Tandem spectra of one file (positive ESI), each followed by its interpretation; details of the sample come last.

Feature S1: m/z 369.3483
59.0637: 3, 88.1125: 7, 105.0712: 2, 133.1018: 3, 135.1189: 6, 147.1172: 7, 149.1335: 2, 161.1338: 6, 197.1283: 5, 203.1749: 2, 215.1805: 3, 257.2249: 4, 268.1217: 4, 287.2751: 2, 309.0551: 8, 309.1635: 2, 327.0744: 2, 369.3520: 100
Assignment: By mass alone: 161.1338 C12H17+, 149.1335 C11H17+, 147.1172 C11H15+, 133.1018 C10H13+, 88.1125 C5H14N+. Formula: undetermined. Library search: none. Eluted at 14.2 min.

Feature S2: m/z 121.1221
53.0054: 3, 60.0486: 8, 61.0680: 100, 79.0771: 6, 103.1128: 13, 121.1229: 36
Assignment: Ion formula probably C6H17O2+. Some main peaks are unassigned, so the spectrum may be mixed. Eluted at 15.7 min.

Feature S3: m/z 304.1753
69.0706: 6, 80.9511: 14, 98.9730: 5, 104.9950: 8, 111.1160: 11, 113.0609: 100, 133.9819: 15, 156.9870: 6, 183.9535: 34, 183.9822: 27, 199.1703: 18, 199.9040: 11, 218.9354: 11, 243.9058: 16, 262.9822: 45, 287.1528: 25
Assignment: By mass alone: 113.0609 C6H9O2+, 111.1160 C8H15+, 69.0706 C5H9+. Formula: undetermined. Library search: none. Eluted at 16.0 min.

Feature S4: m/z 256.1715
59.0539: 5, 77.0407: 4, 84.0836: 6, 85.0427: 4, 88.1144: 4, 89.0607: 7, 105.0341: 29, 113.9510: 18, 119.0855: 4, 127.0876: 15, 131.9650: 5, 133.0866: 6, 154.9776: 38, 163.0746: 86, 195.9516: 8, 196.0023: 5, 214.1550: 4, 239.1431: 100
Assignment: Formula: undetermined. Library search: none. Eluted at 17.0 min.

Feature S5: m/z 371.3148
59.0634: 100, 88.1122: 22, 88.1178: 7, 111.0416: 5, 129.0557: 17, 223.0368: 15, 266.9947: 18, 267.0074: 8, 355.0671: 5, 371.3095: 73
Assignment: By mass alone: 129.0557 C6H9O3+, 88.1122 C5H14N+. Formula: undetermined. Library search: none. Eluted at 17.5 min.

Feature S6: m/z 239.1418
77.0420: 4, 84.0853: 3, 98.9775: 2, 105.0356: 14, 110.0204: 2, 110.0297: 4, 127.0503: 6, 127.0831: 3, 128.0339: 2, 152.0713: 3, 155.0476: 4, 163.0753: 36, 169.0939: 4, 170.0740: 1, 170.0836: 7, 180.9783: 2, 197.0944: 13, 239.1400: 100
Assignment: Mass differences fit C3H6 to 197.0944. Formula: undetermined. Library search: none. Eluted at 17.9 min.

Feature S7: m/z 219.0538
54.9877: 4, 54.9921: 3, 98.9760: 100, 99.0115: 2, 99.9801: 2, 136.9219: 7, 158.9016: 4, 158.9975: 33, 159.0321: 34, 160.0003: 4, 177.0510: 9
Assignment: Reads as metal adduct ion. Eluted at 18.0 min.

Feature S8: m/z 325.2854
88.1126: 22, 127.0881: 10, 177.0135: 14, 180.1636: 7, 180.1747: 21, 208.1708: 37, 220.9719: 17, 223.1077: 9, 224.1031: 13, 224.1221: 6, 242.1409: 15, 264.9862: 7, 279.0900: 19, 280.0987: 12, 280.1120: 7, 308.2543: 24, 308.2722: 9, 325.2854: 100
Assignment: Ion formula probably C19H37N2O2+. A better scan would help confirm this. Eluted at 18.4 min.

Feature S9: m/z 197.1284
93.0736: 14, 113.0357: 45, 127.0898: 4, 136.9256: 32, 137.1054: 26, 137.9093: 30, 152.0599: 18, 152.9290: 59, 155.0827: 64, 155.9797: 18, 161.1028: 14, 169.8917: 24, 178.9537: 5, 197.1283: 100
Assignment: Ion formula probably C10H17N2O2+. Eluted at 18.5 min.

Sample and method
Method: positive ion mode
Run type: pooled QC
Data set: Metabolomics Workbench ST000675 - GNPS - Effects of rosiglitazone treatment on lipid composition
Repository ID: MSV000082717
